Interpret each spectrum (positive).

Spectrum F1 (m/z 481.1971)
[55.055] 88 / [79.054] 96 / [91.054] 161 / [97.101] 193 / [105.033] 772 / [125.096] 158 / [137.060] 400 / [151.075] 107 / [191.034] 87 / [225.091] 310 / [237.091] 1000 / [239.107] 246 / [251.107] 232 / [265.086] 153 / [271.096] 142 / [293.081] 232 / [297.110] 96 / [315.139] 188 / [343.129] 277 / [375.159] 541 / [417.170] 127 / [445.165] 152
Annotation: Tentative formulas, best first: C26H29N2O7+ 0.76. If right, neutral C26H28N2O7, [M+H]+. Under C26H29N2O7+: assigned ions: 375.159 C24H23O4+, 343.129 C18H19N2O5+, 315.139 C22H19O2+, 293.081 C18H13O4+, 271.096 C16H15O4+, 265.086 C17H13O3+, 251.107 C17H15O2+, 239.107 C16H15O2+, 237.091 C16H13O2+, 225.091 C15H13O2+, 191.034 C10H7O4+, 151.075 C9H11O2+, 137.060 C8H9O2+, 125.096 C8H13O+, 105.033 C7H5O+, 97.101 C7H13+, 91.054 C7H7+, 79.054 C6H7+, 55.055 C4H7+. Elutes at 303 s.

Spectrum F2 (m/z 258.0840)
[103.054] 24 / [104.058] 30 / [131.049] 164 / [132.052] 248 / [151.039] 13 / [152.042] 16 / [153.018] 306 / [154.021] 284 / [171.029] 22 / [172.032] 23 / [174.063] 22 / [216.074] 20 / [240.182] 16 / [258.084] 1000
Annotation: Ion formula probably C15H13O4+. The selected precursor is its M+1 isotope peak. Elutes at 306 s.

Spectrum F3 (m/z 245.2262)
[81.070] 208 <C6H9+> / [93.070] 161 <C7H9+> / [95.086] 257 <C7H11+> / [105.070] 168 <C8H9+> / [107.085] 190 <C8H11+> / [109.101] 433 <C8H13+> / [119.086] 121 <C9H11+> / [121.065] 349 / [121.101] 175 / [123.117] 196 <C9H15+> / [131.086] 161 <C10H11+> / [135.117] 186 <C10H15+> / [143.086] 225 / [147.117] 141 <C11H15+> / [149.132] 164 <C11H17+> / [157.101] 135 / [161.133] 352 <C12H17+> / [163.148] 131 <C12H19+> / [189.164] 204 <C14H21+> / [199.148] 453 / [227.179] 123 / [245.226] 1000 <C18H29+ (precursor)>
Annotation: Composition C18H29+; not identified further. Elutes at 306 s.
Chance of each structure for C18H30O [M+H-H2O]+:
  44% octadeca-7,9,12,15-tetraen-6-ol, CCC=CCC=CCC=CC=CC(O)CCCCC
  6% octadeca-3,6,10,12-tetraen-9-ol, CCC=CCC=CCC(O)C=CC=CCCCCC
  4% octadeca-4,6,9,12-tetraen-3-ol, CCCCCC=CCC=CCC=CC=CC(O)CC
  46% not listed

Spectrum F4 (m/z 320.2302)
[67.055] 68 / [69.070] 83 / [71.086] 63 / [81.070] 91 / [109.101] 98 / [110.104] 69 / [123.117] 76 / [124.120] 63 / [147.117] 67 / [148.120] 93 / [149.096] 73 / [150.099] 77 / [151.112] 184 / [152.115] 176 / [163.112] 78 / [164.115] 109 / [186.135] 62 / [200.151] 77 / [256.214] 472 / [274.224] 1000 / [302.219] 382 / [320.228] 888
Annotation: Composition C20H31O3+; not identified further. The selected precursor is its M+1 isotope peak. Elutes at 308 s.

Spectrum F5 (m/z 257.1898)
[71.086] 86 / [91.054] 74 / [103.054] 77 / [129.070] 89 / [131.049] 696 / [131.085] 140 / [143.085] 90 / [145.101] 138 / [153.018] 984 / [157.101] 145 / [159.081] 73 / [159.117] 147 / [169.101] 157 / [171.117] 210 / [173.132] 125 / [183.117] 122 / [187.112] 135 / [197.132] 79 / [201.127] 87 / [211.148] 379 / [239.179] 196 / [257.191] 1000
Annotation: Losses from the precursor: H2O to 239.179, C2H6O to 211.148. Fragments with one fitting formula: 173.132 C13H17+, 171.117 C13H15+, 169.101 C13H13+, 159.117 C12H15+, 157.101 C12H13+, 145.101 C11H13+, 143.085 C11H11+, 131.085 C10H11+, 129.070 C10H9+, 103.054 C8H7+, 91.054 C7H7+, 71.086 C5H11+. Elutes at 311 s.

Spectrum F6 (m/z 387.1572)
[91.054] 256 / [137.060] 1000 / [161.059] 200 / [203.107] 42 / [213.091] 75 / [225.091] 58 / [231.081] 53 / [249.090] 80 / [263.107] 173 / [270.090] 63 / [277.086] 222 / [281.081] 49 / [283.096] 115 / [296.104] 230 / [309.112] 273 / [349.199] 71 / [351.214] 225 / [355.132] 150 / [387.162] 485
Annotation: Fragments with one fitting formula: 137.060 C8H9O2+, 91.054 C7H7+. Possible markers: 91.054 (benzyl or tropylium). Elutes at 313 s.

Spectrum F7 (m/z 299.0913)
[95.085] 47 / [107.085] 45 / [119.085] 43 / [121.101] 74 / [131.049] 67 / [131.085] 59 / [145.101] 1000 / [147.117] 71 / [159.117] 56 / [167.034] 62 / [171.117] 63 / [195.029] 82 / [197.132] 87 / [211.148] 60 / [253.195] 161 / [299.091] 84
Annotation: Ion formula probably C17H15O5+. Elutes at 313 s.

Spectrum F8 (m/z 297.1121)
[67.055] 128 <C5H7+> / [81.070] 59 <C6H9+> / [95.085] 60 <C7H11+> / [121.101] 49 / [145.101] 124 <C11H13+> / [163.039] 161 <C9H7O3+> / [181.049] 58 <C9H9O4+> / [183.065] 56 <C9H11O4+> / [193.049] 723 <C10H9O4+> / [194.073] 74 / [195.117] 60 <C15H15+> / [202.078] 81 / [209.096] 74 <C15H13O+> / [211.060] 1000 / [218.072] 72 / [227.106] 66 <C15H15O2+> / [233.096] 131 <C17H13O+> / [251.106] 380 <C17H15O2+> / [251.179] 108 / [255.101] 95 <C16H15O3+> / [279.101] 848 <C18H15O3+> / [297.112] 332 <C18H17O4+ (precursor)>
Annotation: Ion C18H17O4+, likely [M+H]+ of C18H16O4; structure open. Elutes at 319 s.

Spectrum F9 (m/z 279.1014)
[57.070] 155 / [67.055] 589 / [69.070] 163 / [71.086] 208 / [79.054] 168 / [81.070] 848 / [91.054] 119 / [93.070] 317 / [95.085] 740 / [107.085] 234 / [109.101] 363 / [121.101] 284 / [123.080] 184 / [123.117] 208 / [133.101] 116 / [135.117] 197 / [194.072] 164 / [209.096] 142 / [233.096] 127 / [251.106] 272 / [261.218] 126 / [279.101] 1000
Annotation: Ion formula probably C18H15O3+. Elutes at 321 s.

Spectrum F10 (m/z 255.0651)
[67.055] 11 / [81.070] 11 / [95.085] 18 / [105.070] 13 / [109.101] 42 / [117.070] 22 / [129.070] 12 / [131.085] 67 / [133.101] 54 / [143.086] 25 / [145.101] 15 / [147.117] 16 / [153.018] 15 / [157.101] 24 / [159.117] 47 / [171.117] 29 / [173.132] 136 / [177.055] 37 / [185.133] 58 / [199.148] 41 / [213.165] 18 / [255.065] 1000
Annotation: Fragments with one fitting formula: 129.070 C10H9+, 117.070 C9H9+, 67.055 C5H7+. Elutes at 322 s.

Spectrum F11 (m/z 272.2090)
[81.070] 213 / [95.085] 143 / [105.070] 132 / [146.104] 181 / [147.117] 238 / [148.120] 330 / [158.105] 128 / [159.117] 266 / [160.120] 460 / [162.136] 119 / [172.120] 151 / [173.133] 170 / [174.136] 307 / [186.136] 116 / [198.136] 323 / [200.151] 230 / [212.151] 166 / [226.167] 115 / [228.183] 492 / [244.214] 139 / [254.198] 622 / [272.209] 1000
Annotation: Composition C19H27O+; not identified further. The selected precursor is its M+1 isotope peak. Elutes at 324 s.

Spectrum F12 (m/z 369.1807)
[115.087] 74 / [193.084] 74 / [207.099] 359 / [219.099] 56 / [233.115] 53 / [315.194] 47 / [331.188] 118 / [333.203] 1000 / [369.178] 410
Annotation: Ion formula probably C21H25N2O4+. Another ion of the same compound would help confirm this. Some main peaks are unassigned, so the spectrum may be mixed. Elutes at 330 s.

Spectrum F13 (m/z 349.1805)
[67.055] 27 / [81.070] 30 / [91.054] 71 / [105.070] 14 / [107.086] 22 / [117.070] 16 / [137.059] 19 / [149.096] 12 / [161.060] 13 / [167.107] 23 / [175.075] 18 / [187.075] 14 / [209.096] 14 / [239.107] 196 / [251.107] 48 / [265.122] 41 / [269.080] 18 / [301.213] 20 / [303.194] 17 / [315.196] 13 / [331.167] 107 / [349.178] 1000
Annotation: Fragments with one fitting formula: 167.107 C10H15O2+, 149.096 C10H13O+, 117.070 C9H9+, 107.086 C8H11+, 105.070 C8H9+, 91.054 C7H7+, 81.070 C6H9+. Possible markers: 91.054 (benzyl or tropylium). Elutes at 331 s.

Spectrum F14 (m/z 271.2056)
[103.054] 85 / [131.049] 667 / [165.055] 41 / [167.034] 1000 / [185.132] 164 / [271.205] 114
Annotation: Composition C19H27O+; not identified further. This scan alone may not settle the call. Elutes at 333 s.

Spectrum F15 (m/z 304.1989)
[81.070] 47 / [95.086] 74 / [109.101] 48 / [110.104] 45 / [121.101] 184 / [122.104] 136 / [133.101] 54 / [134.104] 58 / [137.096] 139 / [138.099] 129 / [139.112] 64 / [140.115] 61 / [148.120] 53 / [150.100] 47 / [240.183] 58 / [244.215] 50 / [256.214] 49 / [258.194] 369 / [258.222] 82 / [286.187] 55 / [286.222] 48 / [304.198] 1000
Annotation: Losses from the precursor: H2O to 286.187, CH2O2 to 258.194, CH2O2 + H2O to 240.183. Fragments with one fitting formula: 139.112 C9H15O+, 137.096 C9H13O+, 133.101 C10H13+, 109.101 C8H13+, 95.086 C7H11+, 81.070 C6H9+. Elutes at 334 s.

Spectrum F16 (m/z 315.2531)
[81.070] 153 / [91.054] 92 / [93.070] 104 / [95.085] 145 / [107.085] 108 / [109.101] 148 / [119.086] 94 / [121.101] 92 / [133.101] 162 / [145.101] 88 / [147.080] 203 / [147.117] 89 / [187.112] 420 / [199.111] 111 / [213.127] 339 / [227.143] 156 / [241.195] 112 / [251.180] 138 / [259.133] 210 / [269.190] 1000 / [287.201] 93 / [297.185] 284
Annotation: Composition C18H35O4+; not identified further. This scan alone may not settle the call. Some main peaks are unassigned, so the spectrum may be mixed. Elutes at 335 s.

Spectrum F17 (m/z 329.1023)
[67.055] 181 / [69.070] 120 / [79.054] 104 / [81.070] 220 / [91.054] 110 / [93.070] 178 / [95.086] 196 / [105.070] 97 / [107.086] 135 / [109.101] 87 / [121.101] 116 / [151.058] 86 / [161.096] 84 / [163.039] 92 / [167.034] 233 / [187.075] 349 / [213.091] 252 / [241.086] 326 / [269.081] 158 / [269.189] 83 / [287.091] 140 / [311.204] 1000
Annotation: Losses from the precursor: C2H2O to 287.091, C2H4O2 to 269.081. Fragments with one fitting formula: 109.101 C8H13+, 107.086 C8H11+, 105.070 C8H9+, 95.086 C7H11+, 93.070 C7H9+, 91.054 C7H7+, 81.070 C6H9+, 79.054 C6H7+, 69.070 C5H9+, 67.055 C5H7+. Elutes at 336 s.

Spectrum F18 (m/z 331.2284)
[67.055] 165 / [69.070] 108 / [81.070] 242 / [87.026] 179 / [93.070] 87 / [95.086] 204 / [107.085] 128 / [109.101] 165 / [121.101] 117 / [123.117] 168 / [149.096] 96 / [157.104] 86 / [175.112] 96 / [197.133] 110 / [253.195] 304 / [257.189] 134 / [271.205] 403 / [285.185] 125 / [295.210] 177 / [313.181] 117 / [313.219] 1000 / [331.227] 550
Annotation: Losses from the precursor: H2O to 313.219. Fragments with one fitting formula: 149.096 C10H13O+, 123.117 C9H15+, 109.101 C8H13+, 107.085 C8H11+, 95.086 C7H11+, 93.070 C7H9+, 81.070 C6H9+, 69.070 C5H9+, 67.055 C5H7+. Elutes at 341 s.

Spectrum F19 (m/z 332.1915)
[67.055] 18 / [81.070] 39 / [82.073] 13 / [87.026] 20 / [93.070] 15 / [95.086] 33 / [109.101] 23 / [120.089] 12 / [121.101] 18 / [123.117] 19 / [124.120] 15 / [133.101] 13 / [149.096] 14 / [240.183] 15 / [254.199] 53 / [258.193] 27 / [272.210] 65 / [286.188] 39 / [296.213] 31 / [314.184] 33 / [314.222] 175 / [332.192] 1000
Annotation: Ion formula probably C18H28NaO4+. The selected precursor is its M+1 isotope peak. Elutes at 342 s.

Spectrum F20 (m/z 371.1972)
[195.099] 54 <C9H16NaO3+> / [209.115] 130 <C10H18NaO3+> / [221.115] 163 <C11H18NaO3+> / [235.130] 61 <C12H20NaO3+> / [268.263] 42 / [333.203] 61 / [335.219] 1000 <C18H32NaO4+> / [371.194] 304 <C18H33ClNaO4+ (precursor)>
Annotation: Ion C18H33ClNaO4+, likely [M+Na]+ of C18H33ClO4; structure open. Elutes at 343 s.

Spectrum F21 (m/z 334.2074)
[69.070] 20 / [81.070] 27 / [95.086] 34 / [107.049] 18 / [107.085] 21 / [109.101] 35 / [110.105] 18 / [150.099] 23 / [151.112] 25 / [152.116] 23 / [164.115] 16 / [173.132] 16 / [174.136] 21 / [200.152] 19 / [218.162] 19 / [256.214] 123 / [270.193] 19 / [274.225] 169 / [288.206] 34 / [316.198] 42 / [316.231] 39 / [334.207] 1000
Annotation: Fragments with one fitting formula: 109.101 C8H13+, 107.085 C8H11+, 107.049 C7H7O+, 95.086 C7H11+, 81.070 C6H9+, 69.070 C5H9+. Elutes at 343 s.

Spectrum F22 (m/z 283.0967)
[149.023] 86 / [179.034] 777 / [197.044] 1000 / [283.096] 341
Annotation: Ion C17H15O4+, likely [M+H]+ of C17H14O4; structure open. Elutes at 344 s.

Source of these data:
Source given for the study: environmental samples
Instrument: Q Exactive
Method: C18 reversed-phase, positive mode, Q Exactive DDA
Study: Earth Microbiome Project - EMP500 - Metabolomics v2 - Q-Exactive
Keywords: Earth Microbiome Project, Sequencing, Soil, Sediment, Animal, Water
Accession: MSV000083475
